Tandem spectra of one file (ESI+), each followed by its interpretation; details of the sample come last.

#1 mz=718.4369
mz=401.305 int=100 C26H41O3+, mz=461.326 int=54 C28H45O5+, mz=165.055 int=14 C9H9O3+, mz=263.237 int=14 C18H31O+, mz=183.065 int=12 C9H11O4+, mz=538.511 int=6, mz=383.295 int=4, mz=121.065 int=4, mz=243.086 int=2
Call: Likely formula C36H60O13 ([M+NH4]+, ion C36H64NO13+). Another ion of the same compound would help confirm this. Confidence 0.78. Retention time: 7.9 min.

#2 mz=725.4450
mz=725.447 int=100 precursor, mz=665.429 int=38, mz=371.131 int=26, mz=311.110 int=22 C13H20NaO7+, mz=605.402 int=16, mz=251.089 int=6, mz=545.337 int=4, mz=545.394 int=3, mz=377.301 int=2 C19H41N2O5+, mz=485.318 int=2, mz=339.107 int=2, mz=604.357 int=2 C30H51N3NaO8+, mz=501.350 int=2, mz=587.395 int=2, mz=544.335 int=2 C28H47N3NaO6+, mz=603.355 int=1, mz=664.380 int=1, mz=69.046 int=1, mz=399.128 int=1, mz=311.146 int=1, mz=441.329 int=1, mz=561.370 int=1, mz=279.085 int=1, mz=500.352 int=1, mz=483.311 int=1
Call: Best ion formula, uncertain: C38H62N4NaO8+. Confidence 0.51. Retention time: 7.9 min.

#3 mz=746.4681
mz=401.305 int=100 C26H41O3+, mz=461.326 int=75 C28H45O5+, mz=429.336 int=19 C28H45O3+, mz=165.055 int=18 C9H9O3+, mz=183.065 int=17 C9H11O4+, mz=746.471 int=13 precursor, mz=263.239 int=12 C18H31O+, mz=489.360 int=10 C30H49O5+, mz=411.326 int=7, mz=230.103 int=6 C10H16NO5+, mz=184.073 int=6, mz=383.293 int=5, mz=291.268 int=5 C20H35O+, mz=137.060 int=4, mz=521.348 int=3, mz=95.086 int=3, mz=684.475 int=3, mz=281.248 int=3, mz=157.050 int=3, mz=147.044 int=3, mz=81.071 int=3, mz=121.065 int=3, mz=245.227 int=2, mz=83.086 int=2, mz=678.041 int=2, mz=71.086 int=2, mz=531.401 int=2, mz=194.986 int=2
Call: Best ion formula, uncertain: C38H68NO13+. Another ion of the same compound would help confirm this. Confidence 0.64. Retention time: 7.9 min.

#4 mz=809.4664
mz=809.466 int=100 precursor, mz=749.444 int=40 C39H66NaO12+ loss of C2H4O2, mz=689.425 int=22, mz=629.405 int=15 C35H58NaO8+, mz=509.362 int=11 C31H50NaO4+, mz=569.383 int=10 C33H54NaO6+, mz=487.379 int=5, mz=367.335 int=4, mz=131.086 int=4 C10H11+, mz=353.321 int=4 C26H41+, mz=117.070 int=3 C9H9+, mz=395.331 int=2, mz=117.055 int=2 C5H9O3+, mz=525.300 int=2, mz=145.101 int=2 C11H13+, mz=81.070 int=2 C6H9+, mz=413.339 int=2 C26H46NaO2+, mz=569.297 int=2, mz=67.055 int=2 C5H7+, mz=129.070 int=2 C10H9+, mz=91.055 int=2 C7H7+, mz=95.086 int=2, mz=83.086 int=1, mz=109.101 int=1, mz=159.117 int=1, mz=105.070 int=1, mz=157.101 int=1, mz=171.117 int=1, mz=735.939 int=1, mz=601.963 int=1, mz=97.101 int=1, mz=119.086 int=1, mz=135.118 int=1, mz=123.117 int=1, mz=159.080 int=1, mz=93.071 int=1
Call: Likely formula C41H70O14 ([M+Na]+, ion C41H70NaO14+). Confidence 0.83. Retention time: 7.9 min.

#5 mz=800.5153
mz=455.352 int=100 C30H47O3+, mz=515.374 int=60 C32H51O5+, mz=183.065 int=16 C9H11O4+, mz=165.055 int=15 C9H9O3+, mz=800.520 int=12 precursor, mz=317.284 int=10 C22H37O+, mz=184.073 int=6, mz=437.340 int=4 C30H45O2+, mz=121.065 int=4 C8H9O+, mz=243.087 int=3, mz=546.542 int=3, mz=593.899 int=2, mz=121.102 int=2, mz=97.066 int=2, mz=97.101 int=2
Call: Likely formula C42H70O13 ([M+NH4]+, ion C42H74NO13+). A better scan would help confirm this. Confidence 0.75. Retention time: 7.9 min.

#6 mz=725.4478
mz=725.448 int=100 precursor, mz=665.428 int=38, mz=371.131 int=28, mz=311.110 int=23 C13H20NaO7+, mz=605.412 int=20, mz=251.088 int=6, mz=545.402 int=4, mz=69.046 int=2 C3H5N2+, mz=339.105 int=2, mz=604.360 int=1, mz=587.394 int=1, mz=377.303 int=1, mz=561.370 int=1, mz=399.131 int=1, mz=543.331 int=1, mz=501.349 int=1, mz=485.317 int=1, mz=422.870 int=1, mz=95.050 int=1
Call: Best ion formula, uncertain: C38H62N4NaO8+. Confidence 0.51. Retention time: 7.9 min.

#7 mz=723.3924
mz=723.392 int=100 precursor, mz=663.371 int=66 C34H56NaO11+ loss of C2H4O2, mz=603.351 int=61 C32H52NaO9+, mz=543.330 int=43 C30H48NaO7+, mz=483.308 int=18 C28H44NaO5+, mz=499.341 int=12, mz=439.318 int=10 C27H44NaO3+, mz=559.360 int=7 C31H52NaO7+, mz=423.287 int=3 C26H40NaO3+, mz=619.382 int=3 C33H56NaO9+, mz=401.305 int=3, mz=247.081 int=2, mz=165.055 int=2
Call: Likely formula C36H60O13 ([M+Na]+, ion C36H60NaO13+). Confidence 0.83. Retention time: 7.9 min.

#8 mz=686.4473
mz=401.305 int=100 C26H41O3+, mz=157.050 int=16 C7H9O4+, mz=686.457 int=12 precursor, mz=184.074 int=10 C9H12O4+•, mz=139.039 int=10 C7H7O3+, mz=429.338 int=7 C28H45O3+, mz=461.323 int=7, mz=95.050 int=7 C6H7O+, mz=289.251 int=6, mz=195.066 int=6 C10H11O4+, mz=173.133 int=5 C13H17+, mz=471.345 int=5, mz=341.305 int=5 C21H41O3+, mz=95.086 int=5 C7H11+, mz=566.412 int=4, mz=121.065 int=4, mz=155.070 int=4, mz=83.086 int=4, mz=586.111 int=3, mz=121.101 int=3, mz=165.055 int=3, mz=191.071 int=3, mz=67.055 int=3, mz=119.086 int=3, mz=109.101 int=3, mz=500.046 int=3, mz=648.667 int=3, mz=71.911 int=3, mz=389.139 int=3, mz=89.060 int=3, mz=264.738 int=3, mz=97.102 int=3
Call: Best ion formula, uncertain: C36H64NO11+. Another ion of the same compound would help confirm this. Confidence 0.52. Retention time: 7.9 min.

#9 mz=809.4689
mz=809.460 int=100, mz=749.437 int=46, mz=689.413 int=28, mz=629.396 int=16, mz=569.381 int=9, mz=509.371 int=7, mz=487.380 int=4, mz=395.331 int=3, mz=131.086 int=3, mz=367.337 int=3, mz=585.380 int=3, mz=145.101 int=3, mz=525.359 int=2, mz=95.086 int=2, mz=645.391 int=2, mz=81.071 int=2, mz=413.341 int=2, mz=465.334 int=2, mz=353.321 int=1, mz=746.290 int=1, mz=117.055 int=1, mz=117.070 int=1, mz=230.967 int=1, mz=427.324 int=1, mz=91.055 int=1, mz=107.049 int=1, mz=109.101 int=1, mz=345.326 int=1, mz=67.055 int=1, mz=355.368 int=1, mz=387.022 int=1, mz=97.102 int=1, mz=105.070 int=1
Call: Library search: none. No confident formula. Fragments with one fitting formula: 145.101 C11H13+, 131.086 C10H11+, 95.086 C7H11+. Retention time: 7.9 min.

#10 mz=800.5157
mz=455.352 int=100 C30H47O3+, mz=515.374 int=65 C32H51O5+, mz=183.065 int=16 C9H11O4+, mz=165.055 int=16 C9H9O3+, mz=800.521 int=15 precursor, mz=184.074 int=10, mz=317.283 int=9 C22H37O+, mz=437.340 int=5, mz=69.045 int=3, mz=109.101 int=3, mz=727.299 int=3, mz=100.113 int=3, mz=789.420 int=3, mz=747.655 int=3, mz=130.840 int=3, mz=516.492 int=3, mz=405.761 int=3, mz=646.606 int=3
Call: Likely formula C42H70O13 ([M+NH4]+, ion C42H74NO13+). A better scan would help confirm this. Confidence 0.83. Retention time: 7.9 min.

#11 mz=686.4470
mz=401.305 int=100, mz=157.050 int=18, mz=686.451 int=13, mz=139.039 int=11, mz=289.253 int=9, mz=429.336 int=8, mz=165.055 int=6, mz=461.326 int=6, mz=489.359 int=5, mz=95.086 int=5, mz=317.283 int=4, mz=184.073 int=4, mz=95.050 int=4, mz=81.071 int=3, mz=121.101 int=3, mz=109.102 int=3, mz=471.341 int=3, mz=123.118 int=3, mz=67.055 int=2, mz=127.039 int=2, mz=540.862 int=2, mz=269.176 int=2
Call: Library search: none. Tentative formulas, best first: C36H64NO11+ 0.64. Top candidate: [M+NH4]+ of C36H60O11. Assuming C36H64NO11+: peaks explained: 489.359 C30H49O5+, 461.326 C28H45O5+, 429.336 C28H45O3+, 401.305 C26H41O3+, 289.253 C20H33O+, 165.055 C9H9O3+, 157.050 C7H9O4+, 139.039 C7H7O3+, 95.086 C7H11+. Retention time: 7.9 min.

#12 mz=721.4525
mz=247.081 int=100 C10H15O7+, mz=127.039 int=94 C6H7O3+, mz=439.357 int=78 C30H47O2+, mz=229.071 int=78 C10H13O6+, mz=283.242 int=60 C21H31+, mz=187.060 int=52 C8H11O5+, mz=421.347 int=26 C30H45O+, mz=169.049 int=26 C8H9O4+, mz=109.029 int=25 C6H5O2+, mz=121.101 int=22 C9H13+, mz=231.175 int=21 C16H23O+, mz=457.366 int=16 C30H49O3+, mz=187.148 int=15 C14H19+, mz=189.164 int=14 C14H21+, mz=177.088 int=14, mz=173.132 int=13 C13H17+, mz=95.086 int=13 C7H11+, mz=193.120 int=11, mz=223.130 int=10, mz=103.039 int=9 C4H7O3+, mz=109.102 int=9 C8H13+, mz=301.217 int=9 C20H29O2+, mz=661.425 int=9, mz=147.117 int=9 C11H15+, mz=257.227 int=8 C19H29+, mz=191.179 int=8 C14H23+, mz=703.442 int=8 C40H63O10+ loss of H2O, mz=137.132 int=7 C10H17+, mz=175.148 int=7 C13H19+, mz=123.117 int=7 C9H15+, mz=145.101 int=7 C11H13+, mz=125.097 int=7 C8H13O+, mz=285.258 int=6 C21H33+, mz=481.367 int=6 C32H49O3+, mz=249.185 int=6 C16H25O2+, mz=143.107 int=6 C8H15O2+
Call: Likely formula C40H64O11 ([M+H]+, ion C40H65O11+). Confidence 0.89. Retention time: 7.9 min.

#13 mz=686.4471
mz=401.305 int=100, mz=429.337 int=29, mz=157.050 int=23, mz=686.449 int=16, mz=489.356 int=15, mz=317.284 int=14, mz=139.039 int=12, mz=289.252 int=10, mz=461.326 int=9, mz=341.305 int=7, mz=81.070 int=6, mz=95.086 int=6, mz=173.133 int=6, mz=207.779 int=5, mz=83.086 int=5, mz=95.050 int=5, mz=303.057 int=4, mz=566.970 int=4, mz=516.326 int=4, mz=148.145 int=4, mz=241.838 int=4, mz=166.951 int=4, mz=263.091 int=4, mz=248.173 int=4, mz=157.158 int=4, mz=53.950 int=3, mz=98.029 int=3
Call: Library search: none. No confident formula. Fragments with one fitting formula: 173.133 C13H17+, 95.086 C7H11+, 81.070 C6H9+. Retention time: 8.0 min.

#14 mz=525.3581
mz=525.359 int=100 precursor, mz=481.368 int=46 C32H49O3+ loss of CO2, mz=95.086 int=29 C7H11+, mz=421.347 int=24 C30H45O+, mz=191.179 int=23 C14H23+, mz=109.102 int=16 C8H13+, mz=189.164 int=14 C14H21+, mz=135.117 int=11 C10H15+, mz=121.101 int=10 C9H13+, mz=81.071 int=9 C6H9+, mz=187.148 int=9 C14H19+, mz=107.086 int=8 C8H11+, mz=137.096 int=7 C9H13O+, mz=201.164 int=6 C15H21+, mz=203.180 int=6 C15H23+, mz=231.174 int=6 C16H23O+, mz=159.117 int=6 C12H15+, mz=217.159 int=5 C15H21O+, mz=133.101 int=5 C10H13+, mz=213.164 int=5 C16H21+, mz=147.117 int=5 C11H15+, mz=135.081 int=5 C9H11O+, mz=123.117 int=5 C9H15+, mz=161.132 int=4 C12H17+, mz=119.086 int=4 C9H11+, mz=215.180 int=4 C16H23+, mz=149.133 int=4 C11H17+, mz=163.148 int=4 C12H19+, mz=175.148 int=4 C13H19+, mz=83.050 int=4 C5H7O+, mz=173.133 int=4 C13H17+, mz=199.148 int=4 C15H19+, mz=325.254 int=4 C23H33O+, mz=145.101 int=3 C11H13+, mz=93.071 int=3 C7H9+, mz=339.268 int=3 C24H35O+
Call: Best ion formula, uncertain: C33H49O5+. Confidence 0.63. Retention time: 8.0 min.

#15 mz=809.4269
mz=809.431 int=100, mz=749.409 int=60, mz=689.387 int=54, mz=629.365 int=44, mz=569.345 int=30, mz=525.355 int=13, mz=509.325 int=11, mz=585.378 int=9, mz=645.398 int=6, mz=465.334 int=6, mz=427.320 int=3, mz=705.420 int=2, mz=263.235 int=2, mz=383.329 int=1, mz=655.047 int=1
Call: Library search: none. No confident formula. Neutral losses: C2H4O2 to 749.409, C6H12O6 to 629.365. Retention time: 8.0 min.

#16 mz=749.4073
mz=749.408 int=100 precursor, mz=629.366 int=65 C34H54NaO9+, mz=689.387 int=64 C36H58NaO11+ loss of C2H4O2, mz=569.345 int=49 C32H50NaO7+, mz=509.324 int=18 C30H46NaO5+, mz=525.356 int=14 C31H50NaO5+, mz=465.334 int=12 C29H46NaO3+, mz=585.377 int=8 C33H54NaO7+, mz=427.321 int=5, mz=449.302 int=4 C28H42NaO3+, mz=645.402 int=3, mz=184.073 int=3, mz=165.055 int=2, mz=405.314 int=2, mz=383.330 int=1
Call: Likely formula C38H62O13 ([M+Na]+, ion C38H62NaO13+). Confidence 0.86. Retention time: 8.0 min.

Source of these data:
Species: Betula populifolia
Mass spectrometer: Orbitrap Fusion
Setting: botanical garden, adult live plants
Material: leaf
Study: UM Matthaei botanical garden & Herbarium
Tags: Plant peptides
MassIVE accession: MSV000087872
